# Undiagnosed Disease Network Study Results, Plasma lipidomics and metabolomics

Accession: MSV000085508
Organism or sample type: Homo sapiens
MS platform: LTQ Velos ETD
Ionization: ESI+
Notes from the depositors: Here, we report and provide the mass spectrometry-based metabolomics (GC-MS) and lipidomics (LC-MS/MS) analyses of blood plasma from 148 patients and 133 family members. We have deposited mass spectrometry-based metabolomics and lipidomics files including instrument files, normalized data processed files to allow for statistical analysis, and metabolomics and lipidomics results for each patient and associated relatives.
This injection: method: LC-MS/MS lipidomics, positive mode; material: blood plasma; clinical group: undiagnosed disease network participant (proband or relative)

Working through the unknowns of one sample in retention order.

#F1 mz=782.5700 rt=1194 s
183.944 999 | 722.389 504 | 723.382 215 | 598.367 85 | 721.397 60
Ion formula probably C44H81NO8P+. This scan alone may not settle the call. Much of the strong signal is not assigned to this ion.

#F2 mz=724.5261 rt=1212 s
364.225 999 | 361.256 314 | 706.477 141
Ion formula probably C41H75NO7P+. Likely class: Glycerophospholipids. This scan alone may not settle the call.
Peak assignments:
- 364.225 = C17H35NO5P+

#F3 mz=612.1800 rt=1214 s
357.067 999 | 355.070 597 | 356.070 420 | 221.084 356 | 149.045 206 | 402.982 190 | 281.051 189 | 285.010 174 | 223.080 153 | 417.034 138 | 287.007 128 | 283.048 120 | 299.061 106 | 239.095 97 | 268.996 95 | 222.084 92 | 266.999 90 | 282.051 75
Low-mass fragments fit 149.045 C5H9O5+.
